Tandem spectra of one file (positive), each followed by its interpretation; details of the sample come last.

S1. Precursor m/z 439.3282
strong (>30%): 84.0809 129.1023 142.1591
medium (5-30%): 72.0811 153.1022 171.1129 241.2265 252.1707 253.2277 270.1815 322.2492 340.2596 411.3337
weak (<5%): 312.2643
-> C23H43N4O4+; most likely C23H42N4O4 as [M+H]+. No structure assigned. Class: Carboxylic acids and derivatives. Confidence 0.81. tR 301 s.
Peak formulas, by exact mass: 411.3337 C22H43N4O3+ loss of CO | 340.2596 C18H34N3O3+ loss of C5H9NO | 322.2492 C18H32N3O2+ loss of C5H11NO2 | 312.2643 C17H34N3O2+ loss of C6H9NO2 | 270.1815 C13H24N3O3+ loss of C10H19NO | 253.2277 C15H29N2O+ loss of C8H14N2O3 | 252.1707 C13H22N3O2+ loss of C10H21NO2 | 171.1129 C8H15N2O2+ | 153.1022 C8H13N2O+ | 142.1591 C9H20N+ | 129.1023 C6H13N2O+ | 84.0809 C5H10N+ | 72.0811 C4H10N+

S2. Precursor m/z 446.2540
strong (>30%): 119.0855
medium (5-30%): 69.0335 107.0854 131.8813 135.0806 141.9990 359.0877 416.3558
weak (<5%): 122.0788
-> C25H36NO6+; most likely C25H32O6 as [M+NH4]+. No structure assigned. Confidence 0.87. tR 337 s.
Ranked candidates for C25H32O6 [M+NH4]+: Cc1ccc(C2OC(C(O)CO)C3OC(c4ccc(C)c(C)c4)OC(C)C3O2)cc1C: 0.13 | Cc1ccc(C2OC3COC(c4ccc(C(C)C)cc4)OC3C(C(O)CO)O2)cc1C: 0.09 | Cc1ccc(C2OCC3OC(c4ccc(C(C)C)cc4)OC(C(O)CO)C3O2)cc1C: 0.05 | not listed: 0.73
Peak formulas, by exact mass: 135.0806 C9H11O+ | 119.0855 C9H11+ | 107.0854 C8H11+ | 69.0335 C4H5O+

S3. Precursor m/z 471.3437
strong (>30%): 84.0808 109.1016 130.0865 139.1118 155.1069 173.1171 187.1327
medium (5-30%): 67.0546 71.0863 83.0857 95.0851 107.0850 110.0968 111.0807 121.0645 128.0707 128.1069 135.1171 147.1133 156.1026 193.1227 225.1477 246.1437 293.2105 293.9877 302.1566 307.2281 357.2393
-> Best ion formula, uncertain: C25H47N2O6+. Confidence 0.52. tR 257 s.
Ranked candidates for C25H46N2O6 [M+H]+: CCCCCCCCCCCC(=O)NCCCCC(NC(=O)CCCCCC(=O)O)C(=O)O: 0.16 | CCC(=O)NCCCCC(NC(=O)CCCCCCCCCCCCCCC(=O)O)C(=O)O: 0.07 | COC(=O)CCCCCCCCCCCCCCC(=O)NCCCCC(NC(C)=O)C(=O)O: 0.04 | not listed: 0.73
Peak formulas, by exact mass: 357.2393 C18H33N2O5+ loss of C7H14O | 293.2105 C18H29O3+ loss of C7H18N2O3 | 225.1477 C13H21O3+ | 193.1227 C12H17O2+ | 187.1327 C10H19O3+ | 173.1171 C9H17O3+ | 156.1026 C8H14NO2+ | 155.1069 C9H15O2+ | 147.1133 C6H15N2O2+ | 139.1118 C9H15O+ | 135.1171 C10H15+ | 130.0865 C6H12NO2+ | 128.1069 C7H14NO+ | 128.0707 C6H10NO2+ | 121.0645 C8H9O+ | 111.0807 C7H11O+ | 110.0968 C7H12N+ | 109.1016 C8H13+ | 107.0850 C8H11+ | 95.0851 C7H11+ | 84.0808 C5H10N+ | 83.0857 C6H11+ | 71.0863 C5H11+ | 67.0546 C5H7+

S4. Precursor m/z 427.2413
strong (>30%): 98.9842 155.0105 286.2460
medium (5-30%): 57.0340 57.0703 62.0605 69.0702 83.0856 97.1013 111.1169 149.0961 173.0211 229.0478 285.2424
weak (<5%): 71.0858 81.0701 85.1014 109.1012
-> Low-mass fragments fit 149.0961 C10H13O+, 111.1169 C8H15+, 97.1013 C7H13+, 83.0856 C6H11+, 69.0702 C5H9+, 62.0605 C2H8NO+, 57.0703 C4H9+, 57.0340 C3H5O+. tR 334 s.

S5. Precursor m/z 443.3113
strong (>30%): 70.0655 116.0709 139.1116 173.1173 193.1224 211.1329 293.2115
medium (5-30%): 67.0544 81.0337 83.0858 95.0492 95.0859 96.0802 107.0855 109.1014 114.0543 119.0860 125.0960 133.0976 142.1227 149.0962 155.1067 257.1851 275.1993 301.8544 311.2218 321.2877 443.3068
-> Formula candidates: C23H43N2O6+ (score 0.65, explains 94%). Assuming C23H43N2O6+: fragments: 311.2218 C18H31O4+, 293.2115 C18H29O3+, 211.1329 C12H19O3+, 193.1224 C12H17O2+, 173.1173 C9H17O3+, 155.1067 C9H15O2+, 149.0962 C10H13O+, 142.1227 C8H16NO+, 139.1116 C9H15O+, 133.0976 C5H13N2O2+, 125.0960 C8H13O+, 119.0860 C9H11+, 116.0709 C5H10NO2+, 114.0543 C5H8NO2+, 109.1014 C8H13+, 107.0855 C8H11+, 96.0802 C6H10N+, 95.0859 C7H11+, 95.0492 C6H7O+, 83.0858 C6H11+, 81.0337 C5H5O+, 70.0655 C4H8N+, 67.0544 C5H7+. tR 230 s.

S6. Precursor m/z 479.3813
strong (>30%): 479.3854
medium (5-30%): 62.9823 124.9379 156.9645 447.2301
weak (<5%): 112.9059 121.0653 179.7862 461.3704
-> Precursor loses H2O to 461.3704. Low-mass fragments fit 121.0653 C8H9O+. tR 455 s.

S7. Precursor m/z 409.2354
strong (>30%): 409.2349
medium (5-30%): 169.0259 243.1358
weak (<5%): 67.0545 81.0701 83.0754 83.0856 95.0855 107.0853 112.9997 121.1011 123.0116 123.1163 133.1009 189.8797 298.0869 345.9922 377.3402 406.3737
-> Best ion formula, uncertain: C24H34NaO4+. A better scan would help confirm this. Confidence 0.80. tR 479 s.
Peak formulas, by exact mass: 409.2349 precursor | 243.1358 C14H20NaO2+ loss of C10H14O2 | 169.0259 C9H6NaO2+ | 133.1009 C10H13+ | 123.1163 C9H15+ | 107.0853 C8H11+ | 95.0855 C7H11+ | 83.0856 C6H11+ | 81.0701 C6H9+ | 67.0545 C5H7+

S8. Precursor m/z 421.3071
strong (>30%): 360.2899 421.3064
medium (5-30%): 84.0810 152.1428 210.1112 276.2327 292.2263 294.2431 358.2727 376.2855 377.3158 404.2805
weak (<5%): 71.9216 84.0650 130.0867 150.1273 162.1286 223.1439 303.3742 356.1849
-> Ion formula C24H41N2O4+; adduct and structure open. A better scan would help confirm this. Confidence 0.90. tR 283 s.
Peak formulas, by exact mass: 421.3064 precursor | 404.2805 C24H38NO4+ loss of NH3 | 377.3158 C23H41N2O2+ loss of CO2 | 376.2855 C23H38NO3+ loss of CH3NO | 360.2899 C23H38NO2+ loss of CH3NO2 | 294.2431 C18H32NO2+ loss of C6H9NO2 | 292.2263 C18H30NO2+ loss of C6H11NO2 | 276.2327 C18H30NO+ loss of C6H11NO3 | 223.1439 C12H19N2O2+ loss of C12H22O2 | 162.1286 C11H16N+ | 152.1428 C10H18N+ | 150.1273 C10H16N+ | 130.0867 C6H12NO2+ | 84.0810 C5H10N+

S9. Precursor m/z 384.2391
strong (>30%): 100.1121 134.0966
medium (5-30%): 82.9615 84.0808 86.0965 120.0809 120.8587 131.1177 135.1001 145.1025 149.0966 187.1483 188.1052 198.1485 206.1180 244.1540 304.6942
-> Low-mass fragments fit 149.0966 C10H13O+, 134.0966 C9H12N+, 131.1177 C6H15N2O+, 120.0809 C8H10N+, 100.1121 C6H14N+, 86.0965 C5H12N+, 84.0808 C5H10N+. Formula candidates: C21H30N5O2+ (score 0.47, explains 78%); C20H34NO6+ (score 0.18, explains 70%). tR 267 s.

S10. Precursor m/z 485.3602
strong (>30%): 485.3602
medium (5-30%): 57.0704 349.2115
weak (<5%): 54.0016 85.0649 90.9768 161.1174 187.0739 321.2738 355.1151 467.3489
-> Precursor loses H2O to 467.3489. Low-mass fragments fit 161.1174 C8H17O3+, 85.0649 C5H9O+, 57.0704 C4H9+. Formula candidates: C26H49N2O6+ (score 0.13, explains 48%). tR 470 s.

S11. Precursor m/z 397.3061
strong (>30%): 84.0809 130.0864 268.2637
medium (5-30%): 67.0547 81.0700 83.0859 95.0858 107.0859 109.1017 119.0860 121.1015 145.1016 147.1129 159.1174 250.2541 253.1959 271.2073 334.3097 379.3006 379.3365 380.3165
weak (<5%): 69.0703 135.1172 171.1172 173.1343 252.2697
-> C22H41N2O4+; most likely C22H40N2O4 as [M+H]+. No structure assigned. Class: Carboxylic acids and derivatives. Confidence 0.82. tR 278 s.
Peak formulas, by exact mass: 268.2637 C17H34NO+ loss of C5H7NO3 | 253.1959 C19H25+ loss of C3H16N2O4 | 171.1172 C13H15+ | 159.1174 C12H15+ | 147.1129 C6H15N2O2+ | 145.1016 C11H13+ | 135.1172 C10H15+ | 130.0864 C6H12NO2+ | 119.0860 C9H11+ | 109.1017 C8H13+ | 107.0859 C8H11+ | 95.0858 C7H11+ | 84.0809 C5H10N+ | 83.0859 C6H11+ | 81.0700 C6H9+ | 69.0703 C5H9+ | 67.0547 C5H7+

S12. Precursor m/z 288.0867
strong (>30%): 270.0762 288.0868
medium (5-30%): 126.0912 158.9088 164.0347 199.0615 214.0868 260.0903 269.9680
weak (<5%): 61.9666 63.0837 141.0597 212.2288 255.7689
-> Best ion formula, uncertain: C15H14NO5+. Confidence 0.82. tR 232 s.
Peak formulas, by exact mass: 288.0868 precursor | 270.0762 C15H12NO4+ loss of H2O | 214.0868 C13H12NO2+ loss of C2H2O3 | 164.0347 C8H6NO3+ loss of C7H8O2

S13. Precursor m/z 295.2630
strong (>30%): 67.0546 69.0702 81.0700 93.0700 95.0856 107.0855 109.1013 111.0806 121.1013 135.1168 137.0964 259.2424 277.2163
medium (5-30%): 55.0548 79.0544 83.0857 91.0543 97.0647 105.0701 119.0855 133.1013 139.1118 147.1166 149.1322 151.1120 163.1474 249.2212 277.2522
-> Ion formula C19H35O2+; adduct and structure open. Class: Fatty Acyls. Confidence 1.00. tR 308 s.
Peak formulas, by exact mass: 277.2522 C19H33O+ loss of H2O | 259.2424 C19H31+ loss of 2 H2O | 249.2212 C17H29O+ loss of C2H6O | 163.1474 C12H19+ loss of C7H16O2 | 151.1120 C10H15O+ loss of C9H20O | 149.1322 C11H17+ loss of C8H18O2 | 147.1166 C11H15+ loss of C8H20O2 | 139.1118 C9H15O+ loss of C10H20O | 137.0964 C9H13O+ loss of C10H22O | 135.1168 C10H15+ loss of C9H20O2 | 133.1013 C10H13+ loss of C9H22O2 | 119.0855 C9H11+ loss of C10H24O2 | 111.0806 C7H11O+ loss of C12H24O | 109.1013 C8H13+ loss of C11H22O2 | 107.0855 C8H11+ loss of C11H24O2 | 105.0701 C8H9+ loss of C11H26O2 | 97.0647 C6H9O+ loss of C13H26O | 95.0856 C7H11+ | 93.0700 C7H9+ | 91.0543 C7H7+ | 83.0857 C6H11+ | 81.0700 C6H9+ | 79.0544 C6H7+ | 69.0702 C5H9+ | 67.0546 C5H7+ | 55.0548 C4H7+

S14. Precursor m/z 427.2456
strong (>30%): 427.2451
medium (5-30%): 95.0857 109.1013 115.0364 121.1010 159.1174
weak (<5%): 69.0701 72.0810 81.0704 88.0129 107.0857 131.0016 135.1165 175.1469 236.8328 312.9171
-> Best ion formula, uncertain: C24H36NaO5+. Confidence 0.56. tR 378 s.
Peak formulas, by exact mass: 427.2451 precursor | 159.1174 C12H15+ | 135.1165 C10H15+ | 115.0364 C3H8NaO3+ | 109.1013 C8H13+ | 107.0857 C8H11+ | 95.0857 C7H11+ | 81.0704 C6H9+ | 69.0701 C5H9+

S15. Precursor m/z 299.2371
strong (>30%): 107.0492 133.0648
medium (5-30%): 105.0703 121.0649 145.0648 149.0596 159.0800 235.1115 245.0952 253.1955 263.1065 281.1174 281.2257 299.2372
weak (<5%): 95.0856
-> Ion formula C21H31O+; adduct and structure open. A better scan would help confirm this. Confidence 0.97. tR 256 s.
Ranked candidates for C21H32O2 [M+H-H2O]+: 5beta-pregnan-3,20-dione, CC(=O)C1CCC2C3CCC4CC(=O)CCC4(C)C3CCC12C: 0.26 | C=C1CCC2C3CCC4CC(C)(O)CCC4(C=O)C3CCC12C: 0.03 | not listed: 0.71
Peak formulas, by exact mass: 299.2372 precursor | 281.2257 C21H29+ loss of H2O | 253.1955 C19H25+ loss of C2H6O | 159.0800 C11H11O+ loss of C10H20 | 145.0648 C10H9O+ loss of C11H22 | 133.0648 C9H9O+ loss of C12H22 | 121.0649 C8H9O+ loss of C13H22 | 107.0492 C7H7O+ loss of C14H24 | 105.0703 C8H9+ loss of C13H22O | 95.0856 C7H11+

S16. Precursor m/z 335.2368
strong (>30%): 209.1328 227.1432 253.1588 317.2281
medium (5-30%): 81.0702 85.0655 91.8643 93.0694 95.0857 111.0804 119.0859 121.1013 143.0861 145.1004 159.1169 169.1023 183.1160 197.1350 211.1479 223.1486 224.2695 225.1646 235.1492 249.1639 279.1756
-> Best ion formula, uncertain: C24H31O+. May be an in-source fragment. Confidence 0.85. tR 279 s.
Peak formulas, by exact mass: 253.1588 C18H21O+ loss of C6H10 | 249.1639 C19H21+ loss of C5H10O | 235.1492 C18H19+ loss of C6H12O | 227.1432 C16H19O+ loss of C8H12 | 225.1646 C17H21+ loss of C7H10O | 223.1486 C17H19+ loss of C7H12O | 211.1479 C16H19+ loss of C8H12O | 209.1328 C16H17+ loss of C8H14O | 183.1160 C14H15+ loss of C10H16O | 169.1023 C13H13+ loss of C11H18O | 159.1169 C12H15+ loss of C12H16O | 145.1004 C11H13+ loss of C13H18O | 143.0861 C11H11+ loss of C13H20O | 119.0859 C9H11+ | 111.0804 C7H11O+ | 95.0857 C7H11+ | 93.0694 C7H9+ | 85.0655 C5H9O+ | 81.0702 C6H9+

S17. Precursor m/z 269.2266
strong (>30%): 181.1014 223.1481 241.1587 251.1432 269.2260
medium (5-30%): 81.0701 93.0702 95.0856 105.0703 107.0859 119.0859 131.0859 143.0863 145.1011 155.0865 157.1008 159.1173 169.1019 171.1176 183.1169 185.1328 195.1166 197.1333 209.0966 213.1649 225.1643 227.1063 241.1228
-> Best ion formula, uncertain: C20H29+. May be an in-source fragment. tR 225 s.

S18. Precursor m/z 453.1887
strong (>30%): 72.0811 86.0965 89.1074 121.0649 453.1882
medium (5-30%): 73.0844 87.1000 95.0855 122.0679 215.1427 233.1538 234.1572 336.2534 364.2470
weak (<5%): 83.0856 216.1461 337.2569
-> Low-mass fragments fit 121.0649 C8H9O+, 95.0855 C7H11+, 89.1074 C4H13N2+, 86.0965 C5H12N+, 72.0811 C4H10N+. Formula candidates: C22H25N6O5+ (score 0.18, explains 71%). tR 270 s.

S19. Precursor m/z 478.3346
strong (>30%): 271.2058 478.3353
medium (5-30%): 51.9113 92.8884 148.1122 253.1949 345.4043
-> Ion formula C28H48NO3S+; adduct and structure open. Class: Steroids and steroid derivatives. A better scan would help confirm this. Confidence 0.93. tR 234 s.
Peak formulas, by exact mass: 478.3353 precursor | 271.2058 C19H27O+ | 253.1949 C19H25+ | 148.1122 C10H14N+

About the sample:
Source given for the study: environmental samples
Mass spectrometer: Q Exactive
Method: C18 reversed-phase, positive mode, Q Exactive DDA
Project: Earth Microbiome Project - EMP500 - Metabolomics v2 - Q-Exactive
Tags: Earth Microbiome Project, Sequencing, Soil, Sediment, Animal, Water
